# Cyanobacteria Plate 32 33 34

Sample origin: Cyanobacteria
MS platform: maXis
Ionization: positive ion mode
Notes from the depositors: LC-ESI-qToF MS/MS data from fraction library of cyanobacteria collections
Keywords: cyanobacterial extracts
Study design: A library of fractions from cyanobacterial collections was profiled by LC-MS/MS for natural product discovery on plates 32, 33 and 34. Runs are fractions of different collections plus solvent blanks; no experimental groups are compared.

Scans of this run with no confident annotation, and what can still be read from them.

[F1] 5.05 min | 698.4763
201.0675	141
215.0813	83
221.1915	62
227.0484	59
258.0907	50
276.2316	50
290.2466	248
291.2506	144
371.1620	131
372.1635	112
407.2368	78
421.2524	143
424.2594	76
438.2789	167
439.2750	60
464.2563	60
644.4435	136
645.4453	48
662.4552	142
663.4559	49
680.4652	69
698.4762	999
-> Mass differences fit H2O to 680.4652, 2 H2O to 662.4552, 3 H2O to 644.4435. No confident formula. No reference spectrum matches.

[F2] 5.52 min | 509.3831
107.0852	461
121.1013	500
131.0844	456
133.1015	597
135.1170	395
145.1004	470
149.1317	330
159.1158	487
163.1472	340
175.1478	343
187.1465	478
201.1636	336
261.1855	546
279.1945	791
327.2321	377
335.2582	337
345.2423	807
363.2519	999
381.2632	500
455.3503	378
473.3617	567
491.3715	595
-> Likely formula C30H52O6 ([M+H]+, ion C30H53O6+).
Peak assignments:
  107.0852 = C8H11+
  121.1013 = C9H13+
  131.0844 = C10H11+
  133.1015 = C10H13+
  135.1170 = C10H15+
  145.1004 = C11H13+
  149.1317 = C11H17+
  159.1158 = C12H15+
  163.1472 = C12H19+
  175.1478 = C13H19+
  201.1636 = C15H21+
  261.1855 = C17H25O2+
  279.1945 = C17H27O3+
  335.2582 = C21H35O3+
  363.2519 = C22H35O4+
  381.2632 = C22H37O5+
  455.3503 = C30H47O3+ (loss of 3 H2O)
  473.3617 = C30H49O4+ (loss of 2 H2O)
  491.3715 = C30H51O5+ (loss of H2O)

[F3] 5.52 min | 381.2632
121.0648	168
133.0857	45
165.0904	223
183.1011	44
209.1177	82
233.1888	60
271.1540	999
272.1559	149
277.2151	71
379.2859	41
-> Ion formula probably C22H37O5+.
Peak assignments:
  121.0648 = C8H9O+
  165.0904 = C10H13O2+
  183.1011 = C10H15O3+
  209.1177 = C12H17O3+
  233.1888 = C16H25O+
  271.1540 = C14H23O5+
  277.2151 = C18H29O2+

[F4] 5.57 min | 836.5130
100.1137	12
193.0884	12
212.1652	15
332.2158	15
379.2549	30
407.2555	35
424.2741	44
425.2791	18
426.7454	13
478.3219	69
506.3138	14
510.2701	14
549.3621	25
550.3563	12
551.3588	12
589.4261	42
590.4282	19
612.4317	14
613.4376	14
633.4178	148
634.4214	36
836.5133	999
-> Ion formula probably C46H76Cl2N3O6+. This ion alone may not settle the call.
Peak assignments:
  212.1652 = C12H22NO2+
  379.2549 = C21H41Cl2O+
  510.2701 = C26H41ClN3O5+
  549.3621 = C34H55Cl2O+
  836.5133 = precursor

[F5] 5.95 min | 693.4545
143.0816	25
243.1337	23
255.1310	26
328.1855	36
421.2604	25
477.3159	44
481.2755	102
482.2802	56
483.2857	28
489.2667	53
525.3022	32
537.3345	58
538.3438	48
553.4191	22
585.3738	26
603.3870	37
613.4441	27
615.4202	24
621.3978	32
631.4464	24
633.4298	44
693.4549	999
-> Mass differences fit C2H4O2 to 633.4298. No confident formula. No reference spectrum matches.

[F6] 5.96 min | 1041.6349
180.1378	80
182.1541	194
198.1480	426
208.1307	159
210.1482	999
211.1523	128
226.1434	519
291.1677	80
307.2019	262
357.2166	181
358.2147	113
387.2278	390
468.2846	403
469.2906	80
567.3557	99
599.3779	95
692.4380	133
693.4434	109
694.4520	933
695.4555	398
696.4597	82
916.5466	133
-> Tentatively Komesuamide, CCCCC(C)C(=O)N1CCCC1C(=O)N1CCCC1C(=O)N(C)C(Cc1ccccc1)C(=O)NC(C(=O)N(C)C(C(=O)NCC(=O)N(C)C(Cc1ccccc1)C(=O)N1CCCC1C(=O)OC)C(C)CC)C(C)C or a related isomer (C57H84N8O10, [M+H]+).
Candidates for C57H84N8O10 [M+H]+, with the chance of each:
  32% Komesuamide, CCCCC(C)C(=O)N1CCCC1C(=O)N1CCCC1C(=O)N(C)C(Cc1ccccc1)C(=O)NC(C(=O)N(C)C(C(=O)NCC(=O)N(C)C(Cc1ccccc1)C(=O)N1CCCC1C(=O)OC)C(C)CC)C(C)C
  68% none of these
Peak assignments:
  180.1378 = C11H18NO+
  182.1541 = C11H20NO+
  198.1480 = C11H20NO2+
  208.1307 = C8H14N7+
  210.1482 = C12H20NO2+
  226.1434 = C12H20NO3+
  307.2019 = C17H27N2O3+

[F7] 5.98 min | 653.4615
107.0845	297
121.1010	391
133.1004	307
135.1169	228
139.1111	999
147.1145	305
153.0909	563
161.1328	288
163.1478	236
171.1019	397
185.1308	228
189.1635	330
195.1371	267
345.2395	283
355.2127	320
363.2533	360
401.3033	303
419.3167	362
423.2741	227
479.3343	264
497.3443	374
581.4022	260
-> Low-mass fragments fit 163.1478 C12H19+, 161.1328 C12H17+, 135.1169 C10H15+, 133.1004 C10H13+, 121.1010 C9H13+. No confident formula. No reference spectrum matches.

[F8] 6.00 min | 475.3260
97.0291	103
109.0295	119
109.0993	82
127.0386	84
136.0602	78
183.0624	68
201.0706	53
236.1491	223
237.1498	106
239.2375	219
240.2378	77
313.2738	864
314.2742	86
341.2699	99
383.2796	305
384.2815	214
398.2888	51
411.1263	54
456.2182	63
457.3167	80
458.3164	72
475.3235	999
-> Ion formula probably C25H47O8+.
Peak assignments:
  97.0291 = C5H5O2+
  127.0386 = C6H7O3+
  239.2375 = C16H31O+
  313.2738 = C19H37O3+
  341.2699 = C20H37O4+
  383.2796 = C22H39O5+ (loss of C3H8O3)
  457.3167 = C25H45O7+ (loss of H2O)
  475.3235 = precursor

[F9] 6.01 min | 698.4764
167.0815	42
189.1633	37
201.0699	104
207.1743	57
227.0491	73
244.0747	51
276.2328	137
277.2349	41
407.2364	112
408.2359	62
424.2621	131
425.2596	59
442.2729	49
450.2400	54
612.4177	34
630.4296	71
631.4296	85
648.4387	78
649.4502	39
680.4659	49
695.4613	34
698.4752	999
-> Mass differences fit H2O to 680.4659. No confident formula. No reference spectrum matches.

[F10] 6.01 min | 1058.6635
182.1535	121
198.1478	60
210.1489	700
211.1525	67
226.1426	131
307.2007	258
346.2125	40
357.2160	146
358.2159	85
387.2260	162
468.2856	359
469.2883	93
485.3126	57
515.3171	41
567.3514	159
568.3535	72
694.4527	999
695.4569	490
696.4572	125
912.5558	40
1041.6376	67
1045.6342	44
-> Tentatively Komesuamide, CCCCC(C)C(=O)N1CCCC1C(=O)N1CCCC1C(=O)N(C)C(Cc1ccccc1)C(=O)NC(C(=O)N(C)C(C(=O)NCC(=O)N(C)C(Cc1ccccc1)C(=O)N1CCCC1C(=O)OC)C(C)CC)C(C)C or a related isomer (C57H84N8O10, [M+NH4]+).
Candidates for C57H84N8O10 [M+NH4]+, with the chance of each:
  18% Komesuamide, CCCCC(C)C(=O)N1CCCC1C(=O)N1CCCC1C(=O)N(C)C(Cc1ccccc1)C(=O)NC(C(=O)N(C)C(C(=O)NCC(=O)N(C)C(Cc1ccccc1)C(=O)N1CCCC1C(=O)OC)C(C)CC)C(C)C
  82% none of these
Peak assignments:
  182.1535 = C11H20NO+
  198.1478 = C11H20NO2+
  210.1489 = C12H20NO2+
  226.1426 = C12H20NO3+
  346.2125 = C19H28N3O3+
  1041.6376 = C57H85N8O10+ (loss of NH3)

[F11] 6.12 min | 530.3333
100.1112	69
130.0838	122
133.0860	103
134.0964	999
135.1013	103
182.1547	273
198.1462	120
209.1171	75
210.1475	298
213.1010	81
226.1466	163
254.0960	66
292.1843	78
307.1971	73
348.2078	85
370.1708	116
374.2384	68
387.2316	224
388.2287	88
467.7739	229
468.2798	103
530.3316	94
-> Low-mass fragments fit 134.0964 C9H12N+, 100.1112 C6H14N+. No confident formula. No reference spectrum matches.

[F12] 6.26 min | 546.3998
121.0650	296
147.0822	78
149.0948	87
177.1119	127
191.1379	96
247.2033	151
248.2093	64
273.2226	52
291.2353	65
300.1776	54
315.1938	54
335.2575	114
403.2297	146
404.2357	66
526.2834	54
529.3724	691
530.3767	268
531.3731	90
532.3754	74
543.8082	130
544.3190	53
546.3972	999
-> Ion formula probably C29H56NO8+. This spectrum alone may not be enough to confirm it.
Candidates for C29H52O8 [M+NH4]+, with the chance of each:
  22% CCCCCCCCCc1ccc(OCCOCCOCCOCCOCCOCCOCCO)cc1
  17% CCCCCCC(C)(C)c1ccc(OCCOCCOCCOCCOCCOCCOCCO)cc1
  61% none of these
Peak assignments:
  121.0650 = C8H9O+
  273.2226 = C19H29O+
  403.2297 = C20H35O8+
  529.3724 = C29H53O8+ (loss of NH3)
  546.3972 = precursor

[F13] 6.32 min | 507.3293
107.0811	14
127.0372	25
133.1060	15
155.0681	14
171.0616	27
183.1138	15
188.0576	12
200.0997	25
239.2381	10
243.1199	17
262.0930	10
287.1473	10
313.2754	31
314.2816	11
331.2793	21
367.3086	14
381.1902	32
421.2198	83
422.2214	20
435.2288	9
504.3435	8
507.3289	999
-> Low-mass fragments fit 107.0811 C3H11N2O2+. No confident formula. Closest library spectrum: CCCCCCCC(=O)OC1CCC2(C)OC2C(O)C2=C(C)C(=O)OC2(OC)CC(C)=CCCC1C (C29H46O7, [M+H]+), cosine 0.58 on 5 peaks; too weak to name it.

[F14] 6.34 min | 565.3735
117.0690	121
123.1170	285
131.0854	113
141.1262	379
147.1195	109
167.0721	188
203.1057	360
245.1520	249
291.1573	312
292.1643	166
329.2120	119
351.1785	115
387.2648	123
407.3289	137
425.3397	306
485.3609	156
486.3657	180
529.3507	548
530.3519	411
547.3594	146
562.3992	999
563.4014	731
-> Ion formula probably C32H53O8+.

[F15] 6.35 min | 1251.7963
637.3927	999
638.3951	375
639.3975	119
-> Ion formula C66H116NaO20+; adduct and structure open. This ion alone may not settle the call. Some main peaks are unassigned, so the spectrum may be mixed.
